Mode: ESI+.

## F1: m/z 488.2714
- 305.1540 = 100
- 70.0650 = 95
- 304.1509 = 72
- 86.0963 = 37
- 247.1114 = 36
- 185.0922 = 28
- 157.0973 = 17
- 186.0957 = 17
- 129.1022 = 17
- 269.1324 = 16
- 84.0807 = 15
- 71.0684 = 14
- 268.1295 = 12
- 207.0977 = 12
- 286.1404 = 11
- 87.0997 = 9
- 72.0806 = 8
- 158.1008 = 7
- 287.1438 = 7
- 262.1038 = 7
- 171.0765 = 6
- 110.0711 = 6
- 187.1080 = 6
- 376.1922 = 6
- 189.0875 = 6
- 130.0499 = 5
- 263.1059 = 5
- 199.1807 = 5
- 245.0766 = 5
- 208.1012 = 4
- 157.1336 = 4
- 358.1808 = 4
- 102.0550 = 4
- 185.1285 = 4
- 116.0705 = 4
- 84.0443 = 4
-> Ion C21H38N5O8+, likely [M+H]+ of C21H37N5O8; structure open. Estimated probability 0.95. Eluted at 3.8 min.
Structure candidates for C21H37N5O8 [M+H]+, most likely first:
CC(C)CC(N)C(=O)NC(C)C(=O)N1CCCC1C(=O)NC(CO)C(=O)NC(C(=O)O)C(C)O, p=0.07
CC(C)CC(NC(=O)C(C)N)C(=O)N1CCCC1C(=O)NC(CO)C(=O)NC(C(=O)O)C(C)O (in silico), p=0.03
not listed, p=0.90
Fragment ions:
70.0650: C4H8N+
72.0806: C4H10N+
84.0807: C5H10N+
86.0963: C5H12N+
110.0711: C5H8N3+
129.1022: C6H13N2O+
130.0499: C5H8NO3+
157.0973: C7H13N2O2+
157.1336: C8H17N2O+
171.0765: C7H11N2O3+
185.0922: C8H13N2O3+
187.1080: C8H15N2O3+
189.0875: C7H13N2O4+
199.1807: C11H23N2O+
207.0977: C7H15N2O5+
245.0766: C9H13N2O6+
247.1114: C18H15O+
262.1038: C9H16N3O6+
263.1059: C18H15O2+
268.1295: C12H18N3O4+
286.1404: C12H20N3O5+
287.1438: C9H23N2O8+
304.1509: C12H22N3O6+

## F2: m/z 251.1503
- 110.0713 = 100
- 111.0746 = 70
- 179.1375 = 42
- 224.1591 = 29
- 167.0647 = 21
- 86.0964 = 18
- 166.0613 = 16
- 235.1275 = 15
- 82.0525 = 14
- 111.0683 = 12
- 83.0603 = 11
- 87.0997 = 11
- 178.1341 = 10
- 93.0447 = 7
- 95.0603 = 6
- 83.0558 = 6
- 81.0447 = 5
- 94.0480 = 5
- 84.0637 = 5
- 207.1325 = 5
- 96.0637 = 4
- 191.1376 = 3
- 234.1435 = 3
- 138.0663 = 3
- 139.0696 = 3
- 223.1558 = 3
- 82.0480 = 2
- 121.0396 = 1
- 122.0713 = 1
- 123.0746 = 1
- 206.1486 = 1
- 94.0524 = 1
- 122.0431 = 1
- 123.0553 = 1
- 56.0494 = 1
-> Best ion formula, uncertain: C12H19N4O2+. Some main peaks are unassigned, so the spectrum may be mixed. Eluted at 3.8 min.

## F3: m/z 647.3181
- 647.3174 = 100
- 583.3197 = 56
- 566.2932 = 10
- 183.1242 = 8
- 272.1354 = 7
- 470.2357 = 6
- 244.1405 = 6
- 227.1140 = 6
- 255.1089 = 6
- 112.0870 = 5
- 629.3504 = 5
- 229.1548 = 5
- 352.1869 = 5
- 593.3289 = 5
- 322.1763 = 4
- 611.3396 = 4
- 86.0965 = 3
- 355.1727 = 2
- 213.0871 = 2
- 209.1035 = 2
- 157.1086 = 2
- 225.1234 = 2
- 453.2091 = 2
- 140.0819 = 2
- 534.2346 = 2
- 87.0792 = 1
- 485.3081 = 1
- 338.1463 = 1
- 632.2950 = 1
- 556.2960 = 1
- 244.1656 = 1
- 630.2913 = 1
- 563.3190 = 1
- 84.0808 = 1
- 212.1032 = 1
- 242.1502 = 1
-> Low-mass fragments fit 112.0870 C5H10N3+, 86.0965 C5H12N+. Eluted at 3.4 min.

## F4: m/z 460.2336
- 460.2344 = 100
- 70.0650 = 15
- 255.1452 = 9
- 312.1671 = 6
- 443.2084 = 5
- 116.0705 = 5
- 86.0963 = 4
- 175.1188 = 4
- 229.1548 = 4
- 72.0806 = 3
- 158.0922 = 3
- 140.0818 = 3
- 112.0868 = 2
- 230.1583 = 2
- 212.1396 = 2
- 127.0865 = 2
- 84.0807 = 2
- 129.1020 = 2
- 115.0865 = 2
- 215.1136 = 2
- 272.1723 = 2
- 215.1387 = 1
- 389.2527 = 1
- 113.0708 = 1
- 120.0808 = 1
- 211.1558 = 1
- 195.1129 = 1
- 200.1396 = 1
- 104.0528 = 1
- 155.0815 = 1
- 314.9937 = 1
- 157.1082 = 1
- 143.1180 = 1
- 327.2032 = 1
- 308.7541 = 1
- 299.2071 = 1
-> Ion C18H34N7O5S+, likely [M+H]+ of C18H33N7O5S; structure open. Estimated probability 0.84. Eluted at 3.5 min.
Structure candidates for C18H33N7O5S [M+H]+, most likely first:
CSCCC(N)C(=O)NCC(=O)N1CCCC1C(=O)NC(CCCNC(=N)N)C(=O)O (in silico), p=0.14
CSCCC(NC(=O)CN)C(=O)N1CCCC1C(=O)NC(CCCN=C(N)N)C(=O)O, p=0.03
not listed, p=0.83
Fragment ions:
70.0650: C4H8N+
72.0806: C4H10N+
84.0807: C5H10N+
86.0963: C5H12N+
104.0528: C4H10NS+
112.0868: C5H10N3+
113.0708: C5H9N2O+
115.0865: C5H11N2O+
116.0705: C5H10NO2+
120.0808: C8H10N+
127.0865: C6H11N2O+
129.1020: C6H13N2O+
140.0818: C6H10N3O+
143.1180: C7H15N2O+
155.0815: C7H11N2O2+
157.1082: C6H13N4O+
158.0922: C6H12N3O2+
175.1188: C6H15N4O2+
195.1129: C10H15N2O2+
200.1396: C9H18N3O2+
211.1558: C10H19N4O+
212.1396: C10H18N3O2+
215.1136: C8H15N4O3+
215.1387: C10H19N2O3+
229.1548: C11H21N2O3+
255.1452: C11H19N4O3+
272.1723: C11H22N5O3+
299.2071: C14H27N4O3+
312.1671: C13H22N5O4+
327.2032: C15H27N4O4+
460.2344: C18H34N7O5S+ (precursor)

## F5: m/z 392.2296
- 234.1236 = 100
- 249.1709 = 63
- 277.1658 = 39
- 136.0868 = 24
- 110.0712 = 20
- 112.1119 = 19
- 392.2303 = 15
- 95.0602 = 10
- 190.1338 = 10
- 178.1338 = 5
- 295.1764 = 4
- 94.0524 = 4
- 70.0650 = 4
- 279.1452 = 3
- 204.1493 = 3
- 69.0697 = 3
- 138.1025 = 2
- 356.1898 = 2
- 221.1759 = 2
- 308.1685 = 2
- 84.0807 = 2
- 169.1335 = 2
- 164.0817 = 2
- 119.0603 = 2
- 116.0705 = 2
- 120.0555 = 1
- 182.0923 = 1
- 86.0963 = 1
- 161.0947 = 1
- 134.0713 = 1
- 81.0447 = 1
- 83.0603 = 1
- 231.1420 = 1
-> Low-mass fragments fit 136.0868 C7H10N3+, 112.1119 C7H14N+, 110.0712 C5H8N3+, 95.0602 C5H7N2+. Possible markers: 110.0712 (histidine immonium). Candidate ion formulas, none certain: C19H30N5O4+ (96% of fragment height). Eluted at 4.3 min.

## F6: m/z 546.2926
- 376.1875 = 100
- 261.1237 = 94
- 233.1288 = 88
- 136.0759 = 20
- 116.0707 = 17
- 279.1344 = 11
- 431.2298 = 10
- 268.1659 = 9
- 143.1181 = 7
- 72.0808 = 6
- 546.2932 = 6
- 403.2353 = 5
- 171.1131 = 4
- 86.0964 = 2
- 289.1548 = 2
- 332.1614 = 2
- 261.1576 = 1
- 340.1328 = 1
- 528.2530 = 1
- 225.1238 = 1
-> [M+H]+ of C27H39N5O7; a weak lead is CC(N)C(=O)NC(C(=O)N1CCCC1C(=O)NC(Cc1ccc(O)cc1)C(=O)N1CCCC1C(=O)O)C(C)C or something close to it. Likely class: Polypeptides. Estimated probability 0.61. Eluted at 4.8 min.
Structure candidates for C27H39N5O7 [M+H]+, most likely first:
CC(N)C(=O)NC(C(=O)N1CCCC1C(=O)NC(Cc1ccc(O)cc1)C(=O)N1CCCC1C(=O)O)C(C)C, p=0.61
not listed, p=0.39
Fragment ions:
72.0808: C4H10N+
116.0707: C5H10NO2+
136.0759: C8H10NO+
143.1181: C7H15N2O+
171.1131: C8H15N2O2+
233.1288: C13H17N2O2+
261.1237: C14H17N2O3+
268.1659: C13H22N3O3+
279.1344: C14H19N2O4+
376.1875: C21H28O6+•
546.2932: C27H40N5O7+ (precursor)

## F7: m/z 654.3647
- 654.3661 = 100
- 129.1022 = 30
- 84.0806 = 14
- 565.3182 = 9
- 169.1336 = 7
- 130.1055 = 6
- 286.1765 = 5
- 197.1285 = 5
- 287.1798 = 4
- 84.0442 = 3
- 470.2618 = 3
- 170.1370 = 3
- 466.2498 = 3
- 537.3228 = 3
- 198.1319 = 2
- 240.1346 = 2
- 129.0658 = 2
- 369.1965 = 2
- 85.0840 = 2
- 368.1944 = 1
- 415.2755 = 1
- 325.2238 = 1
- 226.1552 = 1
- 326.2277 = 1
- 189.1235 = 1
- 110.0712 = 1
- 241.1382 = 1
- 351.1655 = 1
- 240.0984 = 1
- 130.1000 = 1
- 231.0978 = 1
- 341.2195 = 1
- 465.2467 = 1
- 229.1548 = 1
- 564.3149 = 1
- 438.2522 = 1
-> Ion C29H49N8O9+, likely [M+H]+ of C29H48N8O9; structure open. What was isolated is the M+1 isotope of that ion. Estimated probability 0.91. Eluted at 3.5 min.

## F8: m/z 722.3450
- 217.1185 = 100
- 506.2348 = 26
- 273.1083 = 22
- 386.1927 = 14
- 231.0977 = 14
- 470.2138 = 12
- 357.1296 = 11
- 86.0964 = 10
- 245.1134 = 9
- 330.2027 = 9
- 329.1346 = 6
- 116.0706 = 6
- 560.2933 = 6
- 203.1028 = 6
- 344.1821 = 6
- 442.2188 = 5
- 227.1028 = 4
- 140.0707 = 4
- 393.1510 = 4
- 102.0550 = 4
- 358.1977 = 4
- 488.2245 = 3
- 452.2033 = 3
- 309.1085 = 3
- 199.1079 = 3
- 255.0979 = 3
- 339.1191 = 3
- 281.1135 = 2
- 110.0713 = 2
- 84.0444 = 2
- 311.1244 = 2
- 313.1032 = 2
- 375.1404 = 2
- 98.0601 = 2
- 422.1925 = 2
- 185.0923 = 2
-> Low-mass fragments fit 116.0706 C5H10NO2+, 86.0964 C5H12N+. Eluted at 3.6 min.

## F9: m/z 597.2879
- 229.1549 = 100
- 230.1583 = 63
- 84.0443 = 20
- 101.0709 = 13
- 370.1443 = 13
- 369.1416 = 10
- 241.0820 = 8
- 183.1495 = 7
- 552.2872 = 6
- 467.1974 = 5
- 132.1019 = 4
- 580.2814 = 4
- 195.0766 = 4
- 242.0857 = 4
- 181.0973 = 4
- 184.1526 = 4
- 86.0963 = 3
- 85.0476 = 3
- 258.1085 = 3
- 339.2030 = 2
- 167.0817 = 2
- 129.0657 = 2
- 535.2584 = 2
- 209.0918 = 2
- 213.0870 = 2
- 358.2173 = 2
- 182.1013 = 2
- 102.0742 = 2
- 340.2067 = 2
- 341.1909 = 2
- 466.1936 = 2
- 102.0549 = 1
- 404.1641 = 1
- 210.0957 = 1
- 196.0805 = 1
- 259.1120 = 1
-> Best ion formula, uncertain: C26H41N6O10+. Estimated probability 0.81. Eluted at 3.2 min.
Fragment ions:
84.0443: C4H6NO+
101.0709: C4H9N2O+
132.1019: C6H14NO2+
183.1495: C10H19N2O+
229.1549: C11H21N2O3+
369.1416: C17H23NO8+•
370.1443: C12H24N3O10+

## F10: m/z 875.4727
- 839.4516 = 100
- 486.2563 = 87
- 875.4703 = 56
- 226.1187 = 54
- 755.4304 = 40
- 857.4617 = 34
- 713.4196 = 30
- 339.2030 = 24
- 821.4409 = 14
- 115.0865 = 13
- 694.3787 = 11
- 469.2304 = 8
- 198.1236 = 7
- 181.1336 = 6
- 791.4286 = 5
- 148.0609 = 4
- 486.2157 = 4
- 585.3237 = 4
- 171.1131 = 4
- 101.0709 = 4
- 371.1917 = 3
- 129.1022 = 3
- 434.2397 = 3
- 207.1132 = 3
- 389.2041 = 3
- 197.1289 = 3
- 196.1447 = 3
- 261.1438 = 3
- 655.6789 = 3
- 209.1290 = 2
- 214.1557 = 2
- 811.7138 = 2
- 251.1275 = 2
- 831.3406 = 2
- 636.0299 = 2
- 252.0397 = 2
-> Neutral losses: H2O to 857.4617, 2 H2O to 839.4516, 3 H2O to 821.4409, C6H10O5 to 713.4196. Low-mass fragments fit 115.0865 C5H11N2O+. Eluted at 4.6 min.

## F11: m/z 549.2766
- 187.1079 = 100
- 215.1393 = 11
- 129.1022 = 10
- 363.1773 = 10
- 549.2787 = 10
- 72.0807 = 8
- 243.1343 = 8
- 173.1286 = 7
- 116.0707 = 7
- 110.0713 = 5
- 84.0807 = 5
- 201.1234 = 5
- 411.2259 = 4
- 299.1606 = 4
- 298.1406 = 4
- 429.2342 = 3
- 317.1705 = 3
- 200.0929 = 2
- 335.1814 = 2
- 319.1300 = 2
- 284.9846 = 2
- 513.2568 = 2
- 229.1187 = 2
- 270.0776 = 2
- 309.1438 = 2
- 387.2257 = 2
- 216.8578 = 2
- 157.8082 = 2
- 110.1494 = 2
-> Low-mass fragments fit 173.1286 C8H17N2O2+, 129.1022 C6H13N2O+, 116.0707 C5H10NO2+, 110.0713 C5H8N3+, 84.0807 C5H10N+, 72.0807 C4H10N+. Eluted at 3.6 min.

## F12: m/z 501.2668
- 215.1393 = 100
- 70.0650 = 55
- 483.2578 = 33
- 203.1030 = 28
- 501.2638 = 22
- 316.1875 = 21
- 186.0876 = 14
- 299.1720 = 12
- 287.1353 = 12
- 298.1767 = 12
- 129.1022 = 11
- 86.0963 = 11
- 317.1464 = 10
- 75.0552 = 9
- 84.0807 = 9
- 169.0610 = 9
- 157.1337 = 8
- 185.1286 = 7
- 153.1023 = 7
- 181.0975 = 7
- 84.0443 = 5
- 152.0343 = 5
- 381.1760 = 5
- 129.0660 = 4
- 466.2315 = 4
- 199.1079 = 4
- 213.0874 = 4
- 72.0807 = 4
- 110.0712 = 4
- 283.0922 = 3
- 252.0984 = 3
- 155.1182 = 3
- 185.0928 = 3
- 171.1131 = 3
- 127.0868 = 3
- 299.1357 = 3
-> Ion C21H37N6O8+, likely [M+H]+ of C21H36N6O8; structure open. Likely class: Polypeptides. A better scan would help confirm this. Estimated probability 0.92. Eluted at 3.4 min.
Fragment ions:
70.0650: C4H8N+
75.0552: C2H7N2O+
84.0443: C4H6NO+
84.0807: C5H10N+
86.0963: C5H12N+
129.0660: C5H9N2O2+
129.1022: C6H13N2O+
152.0343: C7H6NO3+
153.1023: C8H13N2O+
157.1337: C8H17N2O+
169.0610: C7H9N2O3+
181.0975: C9H13N2O2+
185.1286: C9H17N2O2+
186.0876: C7H12N3O3+
199.1079: C9H15N2O3+
215.1393: C10H19N2O3+
287.1353: C11H19N4O5+
298.1767: C14H24N3O4+
317.1464: C14H23NO7+•
381.1760: C17H25N4O6+
501.2638: C21H37N6O8+ (precursor)

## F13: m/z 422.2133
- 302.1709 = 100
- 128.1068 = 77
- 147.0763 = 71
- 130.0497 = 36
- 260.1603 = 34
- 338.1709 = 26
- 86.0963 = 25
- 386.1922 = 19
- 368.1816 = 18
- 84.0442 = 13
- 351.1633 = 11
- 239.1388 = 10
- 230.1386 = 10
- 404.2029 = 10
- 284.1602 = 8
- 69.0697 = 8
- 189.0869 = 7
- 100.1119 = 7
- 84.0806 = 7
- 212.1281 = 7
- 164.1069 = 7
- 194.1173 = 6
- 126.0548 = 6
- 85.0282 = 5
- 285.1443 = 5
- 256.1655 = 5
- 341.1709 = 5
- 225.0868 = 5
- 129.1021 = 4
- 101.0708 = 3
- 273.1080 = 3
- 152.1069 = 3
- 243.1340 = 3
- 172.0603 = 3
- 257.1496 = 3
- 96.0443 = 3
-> Ion C17H32N3O9+, likely [M+H]+ of C17H31N3O9; structure open. Estimated probability 0.83. Eluted at 3.0 min.
Structure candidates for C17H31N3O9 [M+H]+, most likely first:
CC(C)CC(NC1OC(CO)C(O)C(O)C1O)C(=O)NC(CCC(N)=O)C(=O)O (in silico), p=0.12
not listed, p=0.88
Fragment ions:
69.0697: C5H9+
84.0442: C4H6NO+
84.0806: C5H10N+
85.0282: C4H5O2+
86.0963: C5H12N+
100.1119: C6H14N+
126.0548: C6H8NO2+
128.1068: C7H14NO+
130.0497: C5H8NO3+
147.0763: C5H11N2O3+
164.1069: C10H14NO+
189.0869: C7H13N2O4+
194.1173: C11H16NO2+
212.1281: C11H18NO3+
225.0868: C10H13N2O4+
230.1386: C11H20NO4+
239.1388: C12H19N2O3+
256.1655: C12H22N3O3+
260.1603: C11H22N3O4+
284.1602: C13H22N3O4+
285.1443: C13H21N2O5+
302.1709: C13H24N3O5+
338.1709: C16H24N3O5+ (CH8O4 lost)
341.1709: C16H25N2O6+ (CH7NO3 lost)
368.1816: C17H26N3O6+ (3 H2O lost)
386.1922: C17H28N3O7+ (2 H2O lost)
404.2029: C17H30N3O8+ (H2O lost)

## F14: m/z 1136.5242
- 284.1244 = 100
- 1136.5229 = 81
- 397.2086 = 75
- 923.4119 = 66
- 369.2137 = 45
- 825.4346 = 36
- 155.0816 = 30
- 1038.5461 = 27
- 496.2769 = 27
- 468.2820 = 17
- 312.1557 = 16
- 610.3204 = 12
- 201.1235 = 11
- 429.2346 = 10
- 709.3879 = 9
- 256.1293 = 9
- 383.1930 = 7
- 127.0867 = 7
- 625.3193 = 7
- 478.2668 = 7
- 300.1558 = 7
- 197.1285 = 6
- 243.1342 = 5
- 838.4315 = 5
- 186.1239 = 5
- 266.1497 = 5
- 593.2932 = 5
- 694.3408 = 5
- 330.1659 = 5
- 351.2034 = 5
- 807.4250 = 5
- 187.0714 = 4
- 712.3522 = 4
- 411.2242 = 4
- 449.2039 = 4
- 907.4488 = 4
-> Neutral losses: H3PO4 to 1038.5461. Low-mass fragments fit 155.0816 C7H11N2O2+, 127.0867 C6H11N2O+. Eluted at 4.6 min.

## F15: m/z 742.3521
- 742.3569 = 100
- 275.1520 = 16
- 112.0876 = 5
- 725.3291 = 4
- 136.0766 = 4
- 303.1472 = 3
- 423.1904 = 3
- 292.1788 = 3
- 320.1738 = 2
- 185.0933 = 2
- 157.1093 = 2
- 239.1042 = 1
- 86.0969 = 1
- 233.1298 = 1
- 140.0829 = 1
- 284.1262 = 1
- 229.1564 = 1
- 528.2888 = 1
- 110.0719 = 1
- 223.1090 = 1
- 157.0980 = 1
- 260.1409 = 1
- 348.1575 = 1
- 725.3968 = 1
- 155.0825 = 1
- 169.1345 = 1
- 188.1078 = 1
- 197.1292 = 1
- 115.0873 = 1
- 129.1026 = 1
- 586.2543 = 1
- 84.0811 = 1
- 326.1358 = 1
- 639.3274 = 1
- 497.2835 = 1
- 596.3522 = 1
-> Low-mass fragments fit 129.1026 C6H13N2O+, 84.0811 C5H10N+. Eluted at 4.6 min.

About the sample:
Instrument: Orbitrap Fusion Lumos
Preparation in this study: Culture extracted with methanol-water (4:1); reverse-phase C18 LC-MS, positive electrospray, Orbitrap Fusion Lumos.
Treatment: cholic acid and deoxycholic acid without GR-7
Run type: medium control
Extract: methanol-water (4:1)
Method: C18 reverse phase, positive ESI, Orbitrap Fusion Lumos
Material: culture
Study: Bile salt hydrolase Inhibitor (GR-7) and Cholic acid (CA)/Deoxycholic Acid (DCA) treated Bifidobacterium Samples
Tags: Bifidobacterium, Bile Acids, GR-7
Accession: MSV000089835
